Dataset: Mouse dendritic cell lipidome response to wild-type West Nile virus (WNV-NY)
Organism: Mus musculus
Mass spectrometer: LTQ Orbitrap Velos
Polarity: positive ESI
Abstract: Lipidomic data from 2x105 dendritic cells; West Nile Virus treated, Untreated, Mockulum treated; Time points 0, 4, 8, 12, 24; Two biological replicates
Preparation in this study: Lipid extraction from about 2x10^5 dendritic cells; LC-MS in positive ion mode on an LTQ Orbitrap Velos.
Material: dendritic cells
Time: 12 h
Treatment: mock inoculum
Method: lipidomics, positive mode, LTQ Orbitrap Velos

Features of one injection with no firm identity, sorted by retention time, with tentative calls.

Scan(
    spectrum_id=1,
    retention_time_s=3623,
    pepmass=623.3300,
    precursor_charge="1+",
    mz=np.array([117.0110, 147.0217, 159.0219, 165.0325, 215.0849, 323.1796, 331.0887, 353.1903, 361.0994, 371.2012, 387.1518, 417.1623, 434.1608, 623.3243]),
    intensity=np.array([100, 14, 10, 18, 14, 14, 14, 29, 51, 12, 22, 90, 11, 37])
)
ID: Tentative formulas, best first: C33H53O7P2+ (93% of fragment height).

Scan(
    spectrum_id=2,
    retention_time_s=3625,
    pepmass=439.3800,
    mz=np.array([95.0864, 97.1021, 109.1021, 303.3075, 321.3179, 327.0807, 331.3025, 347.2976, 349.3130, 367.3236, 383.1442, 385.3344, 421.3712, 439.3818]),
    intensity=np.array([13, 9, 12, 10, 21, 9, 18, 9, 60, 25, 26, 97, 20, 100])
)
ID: Low-mass fragments fit 109.1021 C8H13+, 97.1021 C7H13+, 95.0864 C7H11+. Tentative formulas, best first: C25H52NaO4+ (80% of fragment height).

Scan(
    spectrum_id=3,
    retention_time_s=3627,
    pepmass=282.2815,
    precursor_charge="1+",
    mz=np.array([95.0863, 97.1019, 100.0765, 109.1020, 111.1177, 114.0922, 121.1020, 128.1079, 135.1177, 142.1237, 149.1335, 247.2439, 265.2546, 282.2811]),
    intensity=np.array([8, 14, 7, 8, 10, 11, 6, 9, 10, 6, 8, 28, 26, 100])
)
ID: A weak lead: FA 18:1 amide, C18H35NO, [M+H]+.
Peak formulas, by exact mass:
- 95.0863: C7H11+
- 97.1019: C7H13+
- 100.0765: C5H10NO+
- 109.1020: C8H13+
- 111.1177: C8H15+
- 114.0922: C6H12NO+
- 121.1020: C9H13+
- 128.1079: C7H14NO+
- 135.1177: C10H15+
- 142.1237: C8H16NO+
- 149.1335: C11H17+
- 247.2439: C18H31+
- 265.2546: C18H33O+
- 282.2811: C18H36NO+ (precursor)

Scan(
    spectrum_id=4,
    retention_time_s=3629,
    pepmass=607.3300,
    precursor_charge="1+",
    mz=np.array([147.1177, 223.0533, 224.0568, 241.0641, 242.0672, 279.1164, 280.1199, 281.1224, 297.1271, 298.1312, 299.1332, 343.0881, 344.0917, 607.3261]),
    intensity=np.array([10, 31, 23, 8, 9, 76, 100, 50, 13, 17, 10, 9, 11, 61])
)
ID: Low-mass fragments fit 147.1177 C11H15+.

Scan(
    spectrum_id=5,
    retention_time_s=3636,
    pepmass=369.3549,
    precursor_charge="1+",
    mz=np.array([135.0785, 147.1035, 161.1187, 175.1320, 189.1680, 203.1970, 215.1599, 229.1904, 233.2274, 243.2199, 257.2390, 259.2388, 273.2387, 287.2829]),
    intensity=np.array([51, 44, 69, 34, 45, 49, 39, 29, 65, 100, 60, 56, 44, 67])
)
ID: The ion is C27H45+. This scan alone may not settle the call. Much of the strong signal is not assigned to this ion.

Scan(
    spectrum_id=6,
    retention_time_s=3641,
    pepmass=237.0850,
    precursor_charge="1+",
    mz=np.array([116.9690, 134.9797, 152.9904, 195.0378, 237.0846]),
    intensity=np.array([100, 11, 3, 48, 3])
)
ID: Likely calcium adduct ion: CaC8H21O3S+.

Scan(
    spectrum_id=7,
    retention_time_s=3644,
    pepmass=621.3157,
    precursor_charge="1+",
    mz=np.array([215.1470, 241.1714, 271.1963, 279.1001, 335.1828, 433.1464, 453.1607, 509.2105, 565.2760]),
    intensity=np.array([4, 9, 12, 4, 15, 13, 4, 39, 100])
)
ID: The ion is C33H51O7P2+. This scan alone may not settle the call. Much of the strong signal is not assigned to this ion.

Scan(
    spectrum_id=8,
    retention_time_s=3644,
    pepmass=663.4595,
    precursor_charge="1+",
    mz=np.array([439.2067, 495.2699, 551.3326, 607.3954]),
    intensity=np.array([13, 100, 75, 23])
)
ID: Likely Tris(2,4-di-tert-butylphenyl)phosphate, CC(C)(C)c1ccc(OP(=O)(Oc2ccc(C(C)(C)C)cc2C(C)(C)C)Oc2ccc(C(C)(C)C)cc2C(C)(C)C)c(C(C)(C)C)c1 (C42H63O4P, [M+H]+).
Peak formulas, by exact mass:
- 439.2067: C26H32O4P+
- 495.2699: C30H40O4P+
- 551.3326: C34H48O4P+
- 607.3954: C38H56O4P+
Possible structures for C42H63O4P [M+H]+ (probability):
- Tris(2,4-di-tert-butylphenyl)phosphate, CC(C)(C)c1ccc(OP(=O)(Oc2ccc(C(C)(C)C)cc2C(C)(C)C)Oc2ccc(C(C)(C)C)cc2C(C)(C)C)c(C(C)(C)C)c1 0.80
- tris(3,5-ditert-butylphenyl) phosphate, CC(C)(C)c1cc(OP(=O)(Oc2cc(C(C)(C)C)cc(C(C)(C)C)c2)Oc2cc(C(C)(C)C)cc(C(C)(C)C)c2)cc(C(C)(C)C)c1 0.04
- something else 0.16

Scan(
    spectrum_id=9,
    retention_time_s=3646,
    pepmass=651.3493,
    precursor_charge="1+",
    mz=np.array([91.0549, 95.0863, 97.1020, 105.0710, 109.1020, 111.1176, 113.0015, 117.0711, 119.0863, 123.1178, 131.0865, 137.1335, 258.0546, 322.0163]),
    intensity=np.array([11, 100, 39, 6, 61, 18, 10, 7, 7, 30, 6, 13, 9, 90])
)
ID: Low-mass fragments fit 137.1335 C10H17+, 131.0865 C10H11+, 123.1178 C9H15+, 119.0863 C9H11+, 117.0711 C9H9+, 111.1176 C8H15+, 109.1020 C8H13+, 105.0710 C8H9+, 97.1020 C7H13+, 95.0863 C7H11+, 91.0549 C7H7+.

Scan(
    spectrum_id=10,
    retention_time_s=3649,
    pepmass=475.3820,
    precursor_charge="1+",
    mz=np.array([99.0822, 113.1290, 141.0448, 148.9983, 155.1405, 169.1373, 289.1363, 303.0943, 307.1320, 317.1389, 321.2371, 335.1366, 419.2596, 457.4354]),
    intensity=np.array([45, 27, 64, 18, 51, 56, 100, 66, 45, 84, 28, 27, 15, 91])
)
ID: The ion is C30H51O4+. This scan alone may not settle the call. Much of the strong signal is not assigned to this ion.

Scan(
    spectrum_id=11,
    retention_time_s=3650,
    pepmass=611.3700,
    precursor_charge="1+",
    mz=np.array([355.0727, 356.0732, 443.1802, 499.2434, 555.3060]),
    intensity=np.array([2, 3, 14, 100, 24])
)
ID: Ion formula probably C40H52O3P+. Class: Benzene and substituted derivatives.
Peak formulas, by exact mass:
- 443.1802: C28H28O3P+
- 499.2434: C32H36O3P+
- 555.3060: C36H44O3P+
Possible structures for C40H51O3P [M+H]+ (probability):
- CC(C)(C)c1ccc(OP(Oc2ccc(-c3ccccc3)cc2)Oc2ccc(C(C)(C)C)cc2C(C)(C)C)c(C(C)(C)C)c1 (in silico) 0.10
- something else 0.90

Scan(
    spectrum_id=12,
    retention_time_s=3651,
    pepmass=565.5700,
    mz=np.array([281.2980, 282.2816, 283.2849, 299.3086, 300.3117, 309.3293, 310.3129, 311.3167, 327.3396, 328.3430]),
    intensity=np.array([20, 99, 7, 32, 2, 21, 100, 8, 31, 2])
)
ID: Likely N-[2-(hexadecanoylamino)ethyl]octadecanamide, CCCCCCCCCCCCCCCCCC(=O)NCCNC(=O)CCCCCCCCCCCCCCC or a close isomer (C36H72N2O2, [M+H]+). Class: Fatty Acyls.
Peak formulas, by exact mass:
- 281.2980: C18H37N2+
- 282.2816: C18H36NO+
- 299.3086: C18H39N2O+
- 309.3293: C20H41N2+
- 310.3129: C20H40NO+
- 327.3396: C20H43N2O+
Possible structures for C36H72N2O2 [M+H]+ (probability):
- N-[2-(hexadecanoylamino)ethyl]octadecanamide, CCCCCCCCCCCCCCCCCC(=O)NCCNC(=O)CCCCCCCCCCCCCCC 0.73
- something else 0.27

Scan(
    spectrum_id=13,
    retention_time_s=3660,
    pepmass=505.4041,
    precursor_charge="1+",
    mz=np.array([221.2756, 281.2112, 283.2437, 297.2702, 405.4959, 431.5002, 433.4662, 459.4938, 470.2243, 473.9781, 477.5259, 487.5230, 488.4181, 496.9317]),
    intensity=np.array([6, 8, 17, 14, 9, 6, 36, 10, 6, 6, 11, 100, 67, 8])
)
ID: Ion formula probably C30H53N2O4+. This scan alone may not settle the call. Much of the strong signal is not assigned to this ion.

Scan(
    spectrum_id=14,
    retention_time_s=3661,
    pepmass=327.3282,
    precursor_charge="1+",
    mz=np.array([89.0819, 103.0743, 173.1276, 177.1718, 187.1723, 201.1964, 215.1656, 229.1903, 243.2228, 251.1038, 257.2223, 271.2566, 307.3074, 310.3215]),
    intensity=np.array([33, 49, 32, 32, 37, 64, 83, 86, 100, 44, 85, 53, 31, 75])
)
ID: The ion is C21H43O2+. This scan alone may not settle the call. Much of the strong signal is not assigned to this ion.

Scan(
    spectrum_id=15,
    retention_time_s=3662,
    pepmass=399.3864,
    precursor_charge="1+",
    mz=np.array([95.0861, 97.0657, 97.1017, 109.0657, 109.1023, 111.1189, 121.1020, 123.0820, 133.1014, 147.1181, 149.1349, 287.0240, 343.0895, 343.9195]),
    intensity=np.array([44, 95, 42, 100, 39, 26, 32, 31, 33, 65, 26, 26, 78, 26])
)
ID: Ion formula probably C25H51O3+. This scan alone may not settle the call.
Peak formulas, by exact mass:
- 95.0861: C7H11+
- 97.0657: C6H9O+
- 97.1017: C7H13+
- 109.0657: C7H9O+
- 109.1023: C8H13+
- 121.1020: C9H13+
- 123.0820: C8H11O+
- 133.1014: C10H13+
- 147.1181: C11H15+
Possible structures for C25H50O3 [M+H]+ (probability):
- Methyl (2R)-2-hydroxytetracosanoate, CCCCCCCCCCCCCCCCCCCCCCC(O)C(=O)OC 0.05
- methyl 24-hydroxytetracosanoate, COC(=O)CCCCCCCCCCCCCCCCCCCCCCCO 0.04
- methyl 8-hydroxytetracosanoate, CCCCCCCCCCCCCCCCC(O)CCCCCCC(=O)OC 0.04
- methyl 3-hydroxytetracosanoate, CCCCCCCCCCCCCCCCCCCCCC(O)CC(=O)OC 0.03
- 13-hydroxypentacosanoic acid, CCCCCCCCCCCCC(O)CCCCCCCCCCCC(=O)O (in silico) 0.03
- something else 0.81

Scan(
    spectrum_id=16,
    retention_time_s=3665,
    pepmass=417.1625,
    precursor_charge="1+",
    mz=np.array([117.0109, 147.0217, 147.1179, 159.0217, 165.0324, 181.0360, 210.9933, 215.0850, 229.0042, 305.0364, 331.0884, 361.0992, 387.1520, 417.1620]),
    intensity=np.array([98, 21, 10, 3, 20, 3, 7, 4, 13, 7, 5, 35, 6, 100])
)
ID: [M+H]+ of C19H30O6P2; a weak lead is CC(C)(C)c1ccc(OP2OCC3(COP(O)OC3)CO2)c(C(C)(C)C)c1 or something close to it.
Peak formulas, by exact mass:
- 147.0217: C5H8O3P+
- 147.1179: C11H15+
- 210.9933: C5H9O5P2+
- 215.0850: C10H16O3P+
- 229.0042: C5H11O6P2+
- 305.0364: C11H15O6P2+
- 331.0884: C14H21O5P2+
- 361.0992: C15H23O6P2+
- 387.1520: C18H29O5P2+
- 417.1620: C19H31O6P2+ (precursor)
Possible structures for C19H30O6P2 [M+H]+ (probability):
- CC(C)(C)c1ccc(OP2OCC3(COP(O)OC3)CO2)c(C(C)(C)C)c1 0.35
- CC(C)(C)c1cccc(C(C)(C)C)c1OP1OCC2(COP(O)OC2)CO1 (in silico) 0.03
- something else 0.62

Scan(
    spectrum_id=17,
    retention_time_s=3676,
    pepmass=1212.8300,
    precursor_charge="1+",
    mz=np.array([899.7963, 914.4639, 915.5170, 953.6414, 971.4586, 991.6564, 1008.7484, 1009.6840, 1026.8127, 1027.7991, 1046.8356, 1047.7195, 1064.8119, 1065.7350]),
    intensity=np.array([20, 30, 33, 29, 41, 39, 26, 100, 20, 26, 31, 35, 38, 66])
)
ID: Ion formula probably C61H109N11NaO12+. What was isolated is the M+2 isotope of that ion.

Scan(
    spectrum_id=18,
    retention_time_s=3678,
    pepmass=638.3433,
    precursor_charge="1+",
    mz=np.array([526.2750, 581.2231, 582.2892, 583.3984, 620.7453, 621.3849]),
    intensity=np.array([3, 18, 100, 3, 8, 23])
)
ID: Ion formula probably C33H54NO7P2+. This ion alone may not settle the call.

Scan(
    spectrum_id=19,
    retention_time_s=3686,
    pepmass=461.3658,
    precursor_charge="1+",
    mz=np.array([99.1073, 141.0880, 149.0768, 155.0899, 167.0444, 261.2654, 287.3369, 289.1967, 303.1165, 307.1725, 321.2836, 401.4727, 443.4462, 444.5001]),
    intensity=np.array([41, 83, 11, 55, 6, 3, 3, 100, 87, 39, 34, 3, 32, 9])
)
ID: The ion is C29H49O4+. This scan alone may not settle the call. Much of the strong signal is not assigned to this ion.

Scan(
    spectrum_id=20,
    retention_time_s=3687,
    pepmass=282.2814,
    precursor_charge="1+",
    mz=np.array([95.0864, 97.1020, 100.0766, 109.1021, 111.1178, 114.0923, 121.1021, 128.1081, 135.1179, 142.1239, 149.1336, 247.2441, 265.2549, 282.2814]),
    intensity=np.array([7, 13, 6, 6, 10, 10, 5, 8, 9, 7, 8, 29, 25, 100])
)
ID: A weak lead: FA 18:1 amide, C18H35NO, [M+H]+.
Peak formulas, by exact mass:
- 95.0864: C7H11+
- 97.1020: C7H13+
- 100.0766: C5H10NO+
- 109.1021: C8H13+
- 111.1178: C8H15+
- 114.0923: C6H12NO+
- 121.1021: C9H13+
- 128.1081: C7H14NO+
- 135.1179: C10H15+
- 142.1239: C8H16NO+
- 149.1336: C11H17+
- 247.2441: C18H31+
- 265.2549: C18H33O+
- 282.2814: C18H36NO+ (precursor)

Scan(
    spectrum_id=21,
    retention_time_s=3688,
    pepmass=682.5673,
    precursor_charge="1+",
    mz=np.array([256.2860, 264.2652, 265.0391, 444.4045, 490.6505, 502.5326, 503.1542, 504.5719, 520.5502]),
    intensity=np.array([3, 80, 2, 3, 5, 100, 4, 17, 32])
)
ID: Reads as inorganic or metal-containing ion.

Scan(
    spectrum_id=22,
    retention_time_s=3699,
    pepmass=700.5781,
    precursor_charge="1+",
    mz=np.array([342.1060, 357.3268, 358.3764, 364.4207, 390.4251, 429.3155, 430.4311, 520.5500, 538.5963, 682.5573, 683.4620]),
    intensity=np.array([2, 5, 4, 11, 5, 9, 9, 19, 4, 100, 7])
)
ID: Ion formula probably C40H78NO8+.

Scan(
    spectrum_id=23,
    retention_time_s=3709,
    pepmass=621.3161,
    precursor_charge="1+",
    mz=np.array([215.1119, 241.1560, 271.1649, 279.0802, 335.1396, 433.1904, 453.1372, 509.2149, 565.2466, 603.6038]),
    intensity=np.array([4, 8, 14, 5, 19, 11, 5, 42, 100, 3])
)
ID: The ion is C33H51O7P2+. This scan alone may not settle the call.

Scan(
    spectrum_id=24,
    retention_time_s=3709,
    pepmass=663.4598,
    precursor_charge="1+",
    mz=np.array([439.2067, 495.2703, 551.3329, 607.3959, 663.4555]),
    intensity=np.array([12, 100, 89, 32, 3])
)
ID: Likely Tris(2,4-di-tert-butylphenyl)phosphate, CC(C)(C)c1ccc(OP(=O)(Oc2ccc(C(C)(C)C)cc2C(C)(C)C)Oc2ccc(C(C)(C)C)cc2C(C)(C)C)c(C(C)(C)C)c1 (C42H63O4P, [M+H]+). Class: Organic phosphoric acids and derivatives.
Peak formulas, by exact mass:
- 439.2067: C26H32O4P+
- 495.2703: C30H40O4P+
- 551.3329: C34H48O4P+
- 607.3959: C38H56O4P+
- 663.4555: C42H64O4P+ (precursor)
Possible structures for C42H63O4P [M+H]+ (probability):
- Tris(2,4-di-tert-butylphenyl)phosphate, CC(C)(C)c1ccc(OP(=O)(Oc2ccc(C(C)(C)C)cc2C(C)(C)C)Oc2ccc(C(C)(C)C)cc2C(C)(C)C)c(C(C)(C)C)c1 0.80
- tris(3,5-ditert-butylphenyl) phosphate, CC(C)(C)c1cc(OP(=O)(Oc2cc(C(C)(C)C)cc(C(C)(C)C)c2)Oc2cc(C(C)(C)C)cc(C(C)(C)C)c2)cc(C(C)(C)C)c1 0.04
- something else 0.16

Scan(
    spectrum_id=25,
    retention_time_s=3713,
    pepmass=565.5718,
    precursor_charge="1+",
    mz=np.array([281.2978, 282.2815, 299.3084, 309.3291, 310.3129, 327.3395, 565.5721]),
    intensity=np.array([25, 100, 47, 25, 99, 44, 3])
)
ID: Likely N-[2-(hexadecanoylamino)ethyl]octadecanamide, CCCCCCCCCCCCCCCCCC(=O)NCCNC(=O)CCCCCCCCCCCCCCC or a close isomer (C36H72N2O2, [M+H]+). Class: Fatty Acyls.
Peak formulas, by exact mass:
- 281.2978: C18H37N2+
- 282.2815: C18H36NO+
- 299.3084: C18H39N2O+
- 309.3291: C20H41N2+
- 310.3129: C20H40NO+
- 327.3395: C20H43N2O+
- 565.5721: C36H73N2O2+ (precursor)
Possible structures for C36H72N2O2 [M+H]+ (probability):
- N-[2-(hexadecanoylamino)ethyl]octadecanamide, CCCCCCCCCCCCCCCCCC(=O)NCCNC(=O)CCCCCCCCCCCCCCC 0.73
- something else 0.27

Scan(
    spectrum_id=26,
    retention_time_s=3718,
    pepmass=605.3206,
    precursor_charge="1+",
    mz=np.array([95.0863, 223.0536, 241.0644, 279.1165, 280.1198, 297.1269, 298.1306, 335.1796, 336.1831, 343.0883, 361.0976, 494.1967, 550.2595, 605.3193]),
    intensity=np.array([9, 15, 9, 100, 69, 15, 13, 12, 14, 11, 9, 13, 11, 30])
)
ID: Likely Bis (2,4-di-tert-butylphenyl) pentaerythritol diphosphite, CC(C)(C)c1ccc(OP2OCC3(CO2)COP(Oc2ccc(C(C)(C)C)cc2C(C)(C)C)OC3)c(C(C)(C)C)c1 or a close isomer (C33H50O6P2, [M+H]+). Class: Benzene and substituted derivatives.
Peak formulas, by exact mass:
- 95.0863: C7H11+
- 223.0536: C11H12O3P+
- 279.1165: C15H20O3P+
- 335.1796: C19H28O3P+
- 343.0883: C15H21O5P2+
- 605.3193: C33H51O6P2+ (precursor)
Possible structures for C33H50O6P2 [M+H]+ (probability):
- Bis (2,4-di-tert-butylphenyl) pentaerythritol diphosphite, CC(C)(C)c1ccc(OP2OCC3(CO2)COP(Oc2ccc(C(C)(C)C)cc2C(C)(C)C)OC3)c(C(C)(C)C)c1 0.13
- CC(C)(C)c1cccc(C(C)(C)C)c1OP1OCC2(CO1)COP(Oc1c(C(C)(C)C)cccc1C(C)(C)C)OC2 0.04
- CC(C)Cc1ccc(OP2OCC3(COP(Oc4ccc(C(C)(C)C)cc4CC(C)C)OC3)CO2)c(C(C)(C)C)c1 0.03
- something else 0.80

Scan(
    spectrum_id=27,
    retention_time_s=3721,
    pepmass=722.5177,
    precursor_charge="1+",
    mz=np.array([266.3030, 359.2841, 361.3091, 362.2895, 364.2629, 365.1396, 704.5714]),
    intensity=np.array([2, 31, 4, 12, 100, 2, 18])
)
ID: Ion formula probably C41H73NO7P+.
Peak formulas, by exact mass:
- 359.2841: C23H37NO2+•
- 364.2629: C18H39NO4P+

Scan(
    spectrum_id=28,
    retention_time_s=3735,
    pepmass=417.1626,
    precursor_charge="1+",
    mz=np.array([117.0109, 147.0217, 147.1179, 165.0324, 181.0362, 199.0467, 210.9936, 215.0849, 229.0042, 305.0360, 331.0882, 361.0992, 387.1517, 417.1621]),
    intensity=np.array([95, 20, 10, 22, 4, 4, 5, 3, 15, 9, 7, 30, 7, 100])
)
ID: [M+H]+ of C19H30O6P2; a weak lead is CC(C)(C)c1ccc(OP2OCC3(COP(O)OC3)CO2)c(C(C)(C)C)c1 or something close to it.
Peak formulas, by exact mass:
- 147.0217: C5H8O3P+
- 147.1179: C11H15+
- 210.9936: C5H9O5P2+
- 229.0042: C5H11O6P2+
- 305.0360: C11H15O6P2+
- 331.0882: C14H21O5P2+
- 361.0992: C15H23O6P2+
- 387.1517: C18H29O5P2+
- 417.1621: C19H31O6P2+ (precursor)
Possible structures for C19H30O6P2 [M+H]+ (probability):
- CC(C)(C)c1ccc(OP2OCC3(COP(O)OC3)CO2)c(C(C)(C)C)c1 0.35
- CC(C)(C)c1cccc(C(C)(C)C)c1OP1OCC2(COP(O)OC2)CO1 (in silico) 0.03
- something else 0.62

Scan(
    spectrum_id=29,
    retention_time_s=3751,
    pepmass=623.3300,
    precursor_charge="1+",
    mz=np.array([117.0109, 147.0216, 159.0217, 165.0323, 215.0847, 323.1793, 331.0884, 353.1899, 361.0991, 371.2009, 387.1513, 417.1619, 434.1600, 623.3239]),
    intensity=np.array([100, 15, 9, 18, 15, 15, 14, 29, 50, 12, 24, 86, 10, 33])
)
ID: Tentative formulas, best first: C33H53O7P2+ (94% of fragment height).
